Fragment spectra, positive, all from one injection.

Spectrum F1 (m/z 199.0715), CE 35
60.0452; 319 = C2H6NO+,
70.0659; 140 = C4H8N+,
74.0972; 252,
84.0451; 373 = C4H6NO+,
95.0611; 291 = C5H7N2+,
98.0606; 191 = C5H8NO+,
110.0718; 583,
111.0558; 112 = C5H7N2O+ (C3H4O3 lost),
126.0554; 999 = C6H8NO2+ (C2H3NO2 lost),
139.0157; 222,
153.0662; 204 = C7H9N2O2+ (CH2O2 lost),
154.0502; 135 = C7H8NO3+ (CH3NO lost),
156.0771; 609,
169.0611; 113 = C7H9N2O3+ (CH2O lost),
171.0766; 664 = C7H11N2O3+ (CO lost),
181.0607; 163 = C8H9N2O3+ (H2O lost),
182.0563; 285,
199.0719; 465 = C8H11N2O4+ (precursor)
Result: Tentative composition C8H11N2O4+. (p = 0.78). Retention time: 6.8 min.

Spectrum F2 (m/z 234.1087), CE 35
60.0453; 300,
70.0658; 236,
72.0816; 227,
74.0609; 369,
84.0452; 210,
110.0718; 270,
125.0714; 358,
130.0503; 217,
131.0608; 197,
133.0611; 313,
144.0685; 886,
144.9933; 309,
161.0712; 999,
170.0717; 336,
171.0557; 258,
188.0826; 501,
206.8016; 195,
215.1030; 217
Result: Composition C8H16N3O5+; not identified further. This scan alone may not settle the call. The spectrum may be mixed. Retention time: 6.9 min.

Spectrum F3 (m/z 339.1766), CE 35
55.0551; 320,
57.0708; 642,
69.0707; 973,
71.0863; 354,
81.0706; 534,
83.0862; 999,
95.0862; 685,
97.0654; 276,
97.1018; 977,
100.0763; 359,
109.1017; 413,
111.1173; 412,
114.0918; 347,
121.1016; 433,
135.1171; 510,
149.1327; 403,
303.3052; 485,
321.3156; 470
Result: Ranked ion formulas (unconfirmed): C13H27N2O8+, score 0.70. Assuming C13H27N2O8+: assigned ions: 149.1327 C11H17+, 135.1171 C10H15+, 121.1016 C9H13+, 114.0918 C6H12NO+, 111.1173 C8H15+, 109.1017 C8H13+, 100.0763 C5H10NO+, 97.1018 C7H13+, 97.0654 C6H9O+, 95.0862 C7H11+, 83.0862 C6H11+, 81.0706 C6H9+, 71.0863 C5H11+, 69.0707 C5H9+, 57.0708 C4H9+, 55.0551 C4H7+. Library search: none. The spectrum may be mixed. Retention time: 6.9 min.

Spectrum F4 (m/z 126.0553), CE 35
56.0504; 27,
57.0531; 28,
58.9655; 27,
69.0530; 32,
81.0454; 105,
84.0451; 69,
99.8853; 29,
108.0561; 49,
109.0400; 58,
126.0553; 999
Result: Tentative composition C6H8NO2+. This scan alone may not settle the call. Retention time: 6.9 min.

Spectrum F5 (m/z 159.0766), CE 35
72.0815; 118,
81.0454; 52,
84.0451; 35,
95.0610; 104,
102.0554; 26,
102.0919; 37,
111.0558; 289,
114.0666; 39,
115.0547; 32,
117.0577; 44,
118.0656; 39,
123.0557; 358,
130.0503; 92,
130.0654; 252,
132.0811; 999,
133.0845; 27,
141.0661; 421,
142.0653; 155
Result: Composition C6H11N2O3+; not identified further. The spectrum may be mixed. Retention time: 6.9 min.

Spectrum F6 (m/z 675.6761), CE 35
57.0707; 211 = C4H9+,
69.0706; 364 = C5H9+,
71.0862; 133 = C5H11+,
81.0705; 217 = C6H9+,
83.0862; 386 = C6H11+,
95.0860; 275 = C7H11+,
97.1017; 377 = C7H13+,
100.0762; 149 = C5H10NO+,
109.1015; 156 = C8H13+,
111.1172; 177 = C8H15+,
114.0918; 146 = C6H12NO+,
121.1015; 171 = C9H13+,
135.1170; 174 = C10H15+,
149.1328; 173 = C11H17+,
303.3052; 363 = C22H39+,
321.3155; 497 = C22H41O+,
338.3419; 999,
339.3451; 127
Result: Composition C44H87N2O2+; not identified further. Class: Fatty Acyls. (p = 0.99). Retention time: 7.0 min.

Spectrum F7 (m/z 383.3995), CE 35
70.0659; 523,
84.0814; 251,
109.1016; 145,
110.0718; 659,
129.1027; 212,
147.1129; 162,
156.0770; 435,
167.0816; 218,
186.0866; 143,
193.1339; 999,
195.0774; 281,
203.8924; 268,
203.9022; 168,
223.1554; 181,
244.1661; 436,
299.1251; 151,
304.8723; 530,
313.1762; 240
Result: Tentative composition C24H51N2O+. Another ion of the same compound would help confirm this. Much of the strong signal is not assigned to this ion. Retention time: 7.0 min.

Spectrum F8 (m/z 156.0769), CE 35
55.0613; 21,
55.9041; 26,
58.0504; 24,
59.0453; 22,
70.0660; 47 = C4H8N+ (C2H2N2O2 lost),
86.0059; 24,
95.0610; 68 = C5H7N2+ (CH3NO2 lost),
110.0717; 999 = C5H8N3+ (CH2O2 lost),
111.0558; 76 = C5H7N2O+ (CH3NO lost),
111.0751; 24,
111.0919; 26,
112.0760; 24,
130.0651; 23,
138.0549; 26,
156.0770; 324 = C6H10N3O2+ (precursor)
Result: Likely histidine, NC(Cc1c[nH]cn1)C(=O)O or a close isomer (C6H9N3O2, [M+H]+). Class: Carboxylic acids and derivatives. (p = 0.80). Retention time: 7.0 min.
Candidates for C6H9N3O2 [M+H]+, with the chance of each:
histidine, NC(Cc1c[nH]cn1)C(=O)O: 44%
not listed: 56%

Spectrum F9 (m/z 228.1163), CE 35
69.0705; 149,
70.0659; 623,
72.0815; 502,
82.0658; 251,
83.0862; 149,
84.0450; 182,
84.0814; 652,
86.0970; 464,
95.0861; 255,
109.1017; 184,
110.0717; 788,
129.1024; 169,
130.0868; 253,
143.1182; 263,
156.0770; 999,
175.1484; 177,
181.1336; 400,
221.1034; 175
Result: Low-mass fragments fit 143.1182 C7H15N2O+, 129.1024 C6H13N2O+, 110.0717 C5H8N3+, 109.1017 C8H13+, 95.0861 C7H11+, 86.0970 C5H12N+, 84.0814 C5H10N+, 84.0450 C4H6NO+, 83.0862 C6H11+, 82.0658 C5H8N+, 72.0815 C4H10N+, 70.0659 C4H8N+, 69.0705 C5H9+. Commonly read as 110.0717 (histidine immonium), 86.0970 (leucine or isoleucine immonium), 84.0814 (lysine or pipecolate immonium), though other structures fit. No confident formula. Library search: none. The spectrum may be mixed. Retention time: 7.0 min.

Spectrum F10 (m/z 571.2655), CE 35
70.0659; 999 = C4H8N+,
112.0876; 126 = C5H10N3+,
115.0871; 150 = C5H11N2O+,
127.0869; 290 = C6H11N2O+,
129.1027; 70 = C6H13N2O+,
140.0822; 123 = C6H10N3O+,
152.0822; 68 = C7H10N3O+,
155.0817; 169 = C7H11N2O2+,
158.0925; 197 = C6H12N3O2+,
167.0818; 353 = C8H11N2O2+,
175.1195; 133 = C6H15N4O2+,
212.1397; 124 = C10H18N3O2+,
215.0855; 71,
215.1144; 147 = C8H15N4O3+,
243.0802; 128,
255.1454; 508,
312.1669; 411,
571.2661; 930 = C23H39N8O7S+ (precursor)
Result: Likely formula C23H38N8O7S ([M+H]+, ion C23H39N8O7S+). (p = 0.86). Retention time: 7.0 min.
Candidates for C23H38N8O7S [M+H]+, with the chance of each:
CSCCC(NC(=O)C1CCC(=O)N1)C(=O)NCC(=O)N1CCCC1C(=O)NC(CCCNC(=N)N)C(=O)O (in silico): 11%
not listed: 89%

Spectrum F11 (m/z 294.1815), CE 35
70.0659; 34,
84.0815; 616 = C5H10N+,
85.0845; 30,
86.0971; 50 = C5H12N+,
101.1078; 61 = C5H13N2+,
110.0717; 32,
120.0812; 999 = C8H10N+,
129.1026; 690 = C6H13N2O+,
130.0866; 680 = C6H12NO2+,
147.1130; 763 = C6H15N2O2+,
148.1166; 32,
230.1387; 45,
258.1339; 78,
259.1454; 32,
276.1448; 57,
276.1715; 78 = C15H22N3O2+ (H2O lost),
277.1546; 45,
294.1819; 360 = C15H24N3O3+ (precursor)
Result: Likely phenylalanyllysine, NCCCCC(NC(=O)C(N)Cc1ccccc1)C(=O)O or a close isomer (C15H23N3O3, [M+H]+). (p = 0.73). Retention time: 7.1 min.
Candidates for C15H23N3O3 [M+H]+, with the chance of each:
phenylalanyllysine, NCCCCC(NC(=O)C(N)Cc1ccccc1)C(=O)O: 73%
not listed: 27%

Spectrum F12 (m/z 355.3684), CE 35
69.0706; 275 = C5H9+,
70.0659; 212 = C4H8N+,
72.0816; 792 = C4H10N+,
81.0705; 164 = C6H9+,
83.0862; 309 = C6H11+,
95.0861; 187 = C7H11+,
97.1018; 315 = C7H13+,
111.1172; 155 = C8H15+,
118.0867; 999,
135.1171; 174 = C10H15+,
156.0770; 153,
193.1337; 166,
239.1391; 258,
285.0097; 187,
303.3047; 199,
304.8777; 165,
321.3154; 224,
338.3419; 528 = C22H44NO+ (NH3 lost)
Result: Likely formula C22H46N2O ([M+H]+, ion C22H47N2O+). (p = 0.74). Retention time: 7.1 min.

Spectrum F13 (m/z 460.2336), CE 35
70.0659; 465 = C4H8N+,
104.0535; 61 = C4H10NS+,
112.0873; 59 = C5H10N3+,
115.0870; 72 = C5H11N2O+,
116.0708; 54 = C5H10NO2+,
127.0869; 130 = C6H11N2O+,
140.0820; 78 = C6H10N3O+,
152.0821; 44 = C7H10N3O+,
155.0819; 80 = C7H11N2O2+,
158.0927; 76 = C6H12N3O2+,
175.1193; 129 = C6H15N4O2+,
212.1399; 67 = C10H18N3O2+,
215.1145; 73 = C8H15N4O3+,
255.1453; 292 = C11H19N4O3+,
304.8773; 47,
312.1667; 161,
443.2077; 120 = C18H31N6O5S+ (NH3 lost),
460.2339; 999 = C18H34N7O5S+ (precursor)
Result: Likely formula C18H33N7O5S ([M+H]+, ion C18H34N7O5S+). (p = 0.85). Retention time: 7.2 min.
Candidates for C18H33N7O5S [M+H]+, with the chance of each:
CSCCC(N)C(=O)NCC(=O)N1CCCC1C(=O)NC(CCCNC(=N)N)C(=O)O (in silico): 14%
CSCCC(NC(=O)CN)C(=O)N1CCCC1C(=O)NC(CCCN=C(N)N)C(=O)O: 3%
not listed: 83%

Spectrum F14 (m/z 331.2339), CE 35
70.0659; 346 = C4H8N+,
72.0814; 80 = C4H10N+,
84.0815; 596 = C5H10N+,
86.0971; 905 = C5H12N+,
88.0762; 90 = C4H10NO+,
129.1024; 901 = C6H13N2O+,
130.0865; 589 = C6H12NO2+,
147.1130; 937 = C6H15N2O2+,
157.1339; 999 = C8H17N2O+,
175.1195; 136 = C6H15N4O2+,
185.1288; 171 = C9H17N2O2+,
218.1501; 161 = C9H20N3O3+,
225.0430; 101,
244.1332; 83,
260.1974; 143 = C12H26N3O3+ (C3H5NO lost),
288.2029; 71,
312.3273; 68,
331.2341; 556 = C15H31N4O4+ (precursor)
Result: [M+H]+ of C15H30N4O4; a weak lead is alanylisoleucyllysine, CCC(C)C(NC(=O)C(C)N)C(=O)NC(CCCCN)C(=O)O or something close to it. (p = 0.51). Retention time: 7.2 min.
Candidates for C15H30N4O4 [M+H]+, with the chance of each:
alanylisoleucyllysine, CCC(C)C(NC(=O)C(C)N)C(=O)NC(CCCCN)C(=O)O: 8%
alanylleucyllysine, CC(C)CC(NC(=O)C(C)N)C(=O)NC(CCCCN)C(=O)O: 6%
not listed: 86%

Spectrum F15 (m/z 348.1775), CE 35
60.0453; 229 = C2H6NO+,
70.0659; 189 = C4H8N+,
72.0816; 211 = C4H10N+,
84.0815; 109 = C5H10N+,
86.0971; 267 = C5H12N+,
102.0555; 206 = C4H8NO2+,
112.0763; 94 = C6H10NO+,
118.0867; 145 = C5H12NO2+,
126.0552; 319 = C6H8NO2+,
129.1027; 94 = C6H13N2O+,
132.1022; 218 = C6H14NO2+,
144.0660; 111 = C6H10NO3+,
154.0502; 221 = C7H8NO3+,
171.0765; 352 = C7H11N2O3+,
173.1287; 203 = C8H17N2O2+,
189.0872; 999 = C7H13N2O4+,
201.1236; 114 = C9H17N2O3+,
217.0822; 541 = C8H13N2O5+
Result: [M+H]+ of C14H25N3O7; a weak lead is Ser-Glu-Ile, CCC(C)C(NC(=O)C(CCC(=O)O)NC(=O)C(N)CO)C(=O)O or something close to it. (p = 0.51). Retention time: 7.2 min.
Candidates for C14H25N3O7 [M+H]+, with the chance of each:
Ser-Glu-Leu, CC(C)CC(NC(=O)C(CCC(=O)O)NC(=O)C(N)CO)C(=O)O: 24%
Ser-Glu-Ile, CCC(C)C(NC(=O)C(CCC(=O)O)NC(=O)C(N)CO)C(=O)O: 7%
not listed: 69%

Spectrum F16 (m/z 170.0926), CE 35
72.0451; 26,
83.0611; 28,
89.0715; 38,
96.0688; 83,
97.0766; 42 = C5H9N2+ from *Cc1cn(C)cn1,
109.0765; 212 = C6H9N2+ (CH3NO2 lost),
124.0873; 999 = C6H10N3+ (CH2O2 lost),
125.0712; 21,
125.1077; 329,
126.1029; 91 = C6H12N3+ (CO2 lost),
152.0707; 23,
153.0658; 25,
154.0865; 24,
170.0926; 483 = C7H12N3O2+ (precursor)
Result: Likely 1-Methyl-L-histidine, Cn1cnc(CC(N)C(=O)O)c1 (C7H11N3O2, [M+H]+). (p = 0.76). Retention time: 7.3 min.
Candidates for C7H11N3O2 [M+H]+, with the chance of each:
1-Methyl-L-histidine, Cn1cnc(CC(N)C(=O)O)c1: 76%
3-methylhistidine, Cn1cncc1CC(N)C(=O)O: 4%
not listed: 20%

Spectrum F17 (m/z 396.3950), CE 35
59.0612; 999 = C2H7N2+,
63.9326; 80,
63.9597; 59,
64.0183; 72 = C4H2N+,
70.0660; 165 = C4H8N+,
72.0815; 465 = C4H10N+,
84.0816; 97 = C5H10N+,
110.0717; 172 = C5H8N3+,
112.0511; 73,
118.0867; 352,
127.0872; 69 = C6H11N2O+,
149.0236; 314,
156.0771; 170,
160.8528; 59,
205.8748; 85,
205.8847; 107,
304.8664; 141,
304.8836; 71
Result: Tentative composition C24H50N3O+. Another ion of the same compound would help confirm this. (p = 0.88). Retention time: 7.3 min.

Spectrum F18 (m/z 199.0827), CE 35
60.0816; 118,
70.0660; 123 = C4H8N+,
74.0972; 115,
86.0972; 244,
95.0609; 455 = C5H7N2+,
100.0761; 45 = C5H10NO+ (C2HN3O2 lost),
110.0717; 860 = C5H8N3+ histidine immonium,
113.0003; 43,
123.1172; 51,
136.0508; 62 = C6H6N3O+ (CH5NO2 lost),
139.0156; 503,
152.0821; 73,
154.1339; 250,
156.0770; 999 = C6H10N3O2+ (HNCO lost),
157.0805; 42,
182.0564; 334 = C7H8N3O3+ (NH3 lost),
182.0927; 137,
199.0826; 81 = C7H11N4O3+ (precursor)
Result: Likely 2-(carbamoylamino)-3-(1H-imidazol-5-yl)propanoic acid, NC(=O)NC(Cc1cnc[nH]1)C(=O)O (C7H10N4O3, [M+H]+). Class: Carboxylic acids and derivatives. (p = 0.71). Retention time: 7.4 min.
Candidates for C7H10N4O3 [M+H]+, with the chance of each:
2-(carbamoylamino)-3-(1H-imidazol-5-yl)propanoic acid, NC(=O)NC(Cc1cnc[nH]1)C(=O)O: 71%
not listed: 29%

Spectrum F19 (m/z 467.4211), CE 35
70.0660; 78 = C4H8N+,
84.0814; 182 = C5H10N+,
99.8502; 22,
115.9892; 23,
130.0865; 999 = C6H12NO2+,
131.0901; 36,
190.0449; 21,
206.8034; 32,
220.1968; 20,
304.8683; 33,
320.0931; 24
Result: Likely formula C28H54N2O3 ([M+H]+, ion C28H55N2O3+). (p = 0.85). Retention time: 7.4 min.

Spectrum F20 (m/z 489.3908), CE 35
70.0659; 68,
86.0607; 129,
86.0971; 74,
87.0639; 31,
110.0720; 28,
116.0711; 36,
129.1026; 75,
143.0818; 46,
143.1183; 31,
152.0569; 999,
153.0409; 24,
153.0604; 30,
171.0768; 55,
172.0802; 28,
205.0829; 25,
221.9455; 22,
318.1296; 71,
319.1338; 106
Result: Low-mass fragments fit 171.0768 C7H11N2O3+, 129.1026 C6H13N2O+, 86.0971 C5H12N+, 86.0607 C4H8NO+, 70.0659 C4H8N+. No confident formula. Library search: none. Retention time: 7.5 min.

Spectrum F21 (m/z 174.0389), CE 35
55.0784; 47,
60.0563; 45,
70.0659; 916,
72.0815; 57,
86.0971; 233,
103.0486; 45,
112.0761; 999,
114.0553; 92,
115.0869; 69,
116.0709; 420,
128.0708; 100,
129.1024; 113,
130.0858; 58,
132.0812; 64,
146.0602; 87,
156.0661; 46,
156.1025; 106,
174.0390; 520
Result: Composition C5H5N5NaO+; not identified further. Another ion of the same compound would help confirm this. Much of the strong signal is not assigned to this ion. Retention time: 7.5 min.

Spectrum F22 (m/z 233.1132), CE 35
60.0453; 899 = C2H6NO+,
63.9934; 248,
64.0404; 199 = CH6NO2+,
70.0659; 603 = C4H8N+,
72.0815; 999 = C4H10N+,
74.0607; 288 = C3H8NO+,
84.0450; 361 = C4H6NO+,
101.0715; 266 = C4H9N2O+,
105.0663; 244 = C3H9N2O2+,
106.0505; 417 = C3H8NO3+,
130.0502; 958 = C5H8NO3+,
144.9931; 473,
146.0271; 458,
147.0766; 597 = C5H11N2O3+ (C4H6O2 lost),
188.0917; 291 = C8H14NO4+ (CH3NO lost),
199.0718; 299 = C8H11N2O4+ (CH6O lost),
216.0982; 386,
217.0825; 415 = C8H13N2O5+ (CH4 lost)
Result: Likely formula C9H16N2O5 ([M+H]+, ion C9H17N2O5+). Class: Carboxylic acids and derivatives. (p = 0.72). Retention time: 7.5 min.

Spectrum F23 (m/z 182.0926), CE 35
86.0355; 48,
87.0447; 383 = C4H7O2+ (C4H5N3 lost),
95.0610; 438 = C5H7N2+ (C3H5NO2 lost),
96.0642; 37,
97.0514; 65,
109.0765; 636 = C6H9N2+ (C2H3NO2 lost),
110.0716; 61 = C5H8N3+ (C3H4O2 lost),
119.0495; 195,
121.0765; 46 = C7H9N2+ (CH3NO2 lost),
123.0445; 335 = C7H7O2+ (CH5N3 lost),
136.0760; 948,
136.0872; 452 = C7H10N3+ (CH2O2 lost),
137.0790; 38,
138.0414; 42,
138.1028; 89 = C7H12N3+ (CO2 lost),
147.0443; 153,
165.0551; 424,
182.0927; 999 = C8H12N3O2+ (precursor)
Result: Likely formula C8H11N3O2 ([M+H]+, ion C8H12N3O2+). (p = 0.98) The spectrum may be mixed. Retention time: 7.5 min.
Candidates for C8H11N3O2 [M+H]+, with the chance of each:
CC1NC(C(=O)O)Cc2[nH]cnc21: 18%
Cn1cnc2c1CC(C(=O)O)NC2: 8%
CC1(C(=O)O)Cc2nc[nH]c2CN1: 3%
not listed: 71%

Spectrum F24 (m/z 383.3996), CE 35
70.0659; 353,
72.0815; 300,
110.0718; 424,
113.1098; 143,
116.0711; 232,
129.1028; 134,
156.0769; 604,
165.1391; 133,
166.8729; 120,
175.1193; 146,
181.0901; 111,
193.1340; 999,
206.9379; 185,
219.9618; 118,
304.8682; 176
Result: Composition C24H51N2O+; not identified further. Another ion of the same compound would help confirm this. Retention time: 7.5 min.

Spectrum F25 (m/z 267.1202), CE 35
70.0659; 36,
116.0711; 107 = C5H10NO2+,
152.0570; 999 = C5H6N5O+,
153.0604; 22
Result: Likely formula C10H14N6O3 ([M+H]+, ion C10H15N6O3+). (p = 0.88). Retention time: 7.5 min.
Candidates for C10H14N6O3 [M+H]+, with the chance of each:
Nc1nc2c(ncn2C2CC(N)C(CO)O2)c(=O)[nH]1: 10%
2-amino-5-(2-amino-6-oxo-1H-purin-9-yl)pentanoic acid, Nc1nc2c(ncn2CCCC(N)C(=O)O)c(=O)[nH]1: 9%
not listed: 81%

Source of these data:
Sample origin: Bacteroides thetaiotaomicron
MS platform: Thermo Q-Exactive HF
Study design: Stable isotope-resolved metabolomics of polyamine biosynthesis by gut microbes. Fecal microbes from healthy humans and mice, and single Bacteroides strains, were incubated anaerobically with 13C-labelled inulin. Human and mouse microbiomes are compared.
Treatment: 13C-labelled inulin tracer
Material: microbial cells
Strain: ATCC 29148
Time: 24 h
Method: HILIC-HRMS
Study: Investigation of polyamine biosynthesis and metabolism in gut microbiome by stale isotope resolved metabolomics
